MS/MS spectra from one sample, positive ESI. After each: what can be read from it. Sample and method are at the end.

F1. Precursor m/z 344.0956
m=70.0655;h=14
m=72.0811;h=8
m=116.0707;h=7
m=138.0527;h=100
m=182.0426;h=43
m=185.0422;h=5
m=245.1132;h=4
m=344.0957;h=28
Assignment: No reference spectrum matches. Formula: undetermined. Precursor loses C6H10O5 to 182.0426. Fragments with one fitting formula: 116.0707 C5H10NO2+, 72.0811 C4H10N+, 70.0655 C4H8N+. Retention 0.5 min.

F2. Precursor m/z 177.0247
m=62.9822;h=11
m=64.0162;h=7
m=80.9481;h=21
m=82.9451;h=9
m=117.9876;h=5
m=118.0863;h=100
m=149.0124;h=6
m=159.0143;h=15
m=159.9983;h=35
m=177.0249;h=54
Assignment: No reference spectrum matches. Formula: undetermined. Precursor loses NH3 to 159.9983, H2O to 159.0143. Retention 0.3 min.

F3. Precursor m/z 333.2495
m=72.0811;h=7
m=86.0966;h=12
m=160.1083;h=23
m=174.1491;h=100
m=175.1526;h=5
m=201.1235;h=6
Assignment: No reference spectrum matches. Tentative formulas, best first: C15H33N4O4+ 0.19. Fragments with one fitting formula: 160.1083 C6H14N3O2+, 86.0966 C5H12N+, 72.0811 C4H10N+. Retention 0.4 min.

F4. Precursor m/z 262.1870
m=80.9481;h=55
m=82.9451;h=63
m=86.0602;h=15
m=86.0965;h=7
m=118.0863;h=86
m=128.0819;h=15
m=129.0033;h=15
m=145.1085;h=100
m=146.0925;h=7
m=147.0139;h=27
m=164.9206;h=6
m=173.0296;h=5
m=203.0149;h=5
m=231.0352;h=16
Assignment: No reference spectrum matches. Formula: undetermined. Fragments with one fitting formula: 146.0925 C5H12N3O2+, 145.1085 C5H13N4O+, 128.0819 C5H10N3O+. Retention 0.3 min.

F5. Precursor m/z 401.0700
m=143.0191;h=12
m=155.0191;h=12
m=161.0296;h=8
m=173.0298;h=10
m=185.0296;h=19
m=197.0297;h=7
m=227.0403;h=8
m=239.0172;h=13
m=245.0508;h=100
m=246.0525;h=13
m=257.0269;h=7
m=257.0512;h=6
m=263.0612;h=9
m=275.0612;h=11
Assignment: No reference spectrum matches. Tentative formulas, best first: C10H18N4O11P+ 0.25. Precursor loses C6H10O5 to 239.0172. Retention 0.3 min.

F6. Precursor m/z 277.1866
m=101.0598;h=10 (C5H9O2+)
m=118.0863;h=100 (C5H12NO2+)
m=160.1083;h=66 (C6H14N3O2+)
Assignment: Tentative composition C11H25N4O4+. Another ion of the same compound would help confirm this. Confidence 0.73. Retention 0.4 min.

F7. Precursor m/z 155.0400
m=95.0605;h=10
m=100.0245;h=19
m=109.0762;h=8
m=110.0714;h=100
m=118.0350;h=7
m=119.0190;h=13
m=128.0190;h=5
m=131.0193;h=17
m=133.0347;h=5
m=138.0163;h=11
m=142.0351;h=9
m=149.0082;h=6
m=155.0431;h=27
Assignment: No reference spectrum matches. Formula: undetermined. Precursor loses 2 H2O to 119.0190. Fragments with one fitting formula: 95.0605 C5H7N2+. Retention 0.3 min.

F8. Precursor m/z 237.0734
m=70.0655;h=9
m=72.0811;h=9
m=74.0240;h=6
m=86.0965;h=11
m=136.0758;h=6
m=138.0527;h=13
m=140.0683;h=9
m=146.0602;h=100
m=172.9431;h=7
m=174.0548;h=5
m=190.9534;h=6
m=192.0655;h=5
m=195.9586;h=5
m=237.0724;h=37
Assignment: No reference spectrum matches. Formula: undetermined. Fragments with one fitting formula: 86.0965 C5H12N+, 74.0240 C2H4NO2+, 72.0811 C4H10N+, 70.0655 C4H8N+. Retention 0.4 min.

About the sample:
Source given for the study: environmental samples
Instrument: Q Exactive
Preparation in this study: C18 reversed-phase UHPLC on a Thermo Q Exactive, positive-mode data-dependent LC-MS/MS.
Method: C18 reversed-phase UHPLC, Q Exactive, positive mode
Study: EMP 500 Metabolomics
Tags: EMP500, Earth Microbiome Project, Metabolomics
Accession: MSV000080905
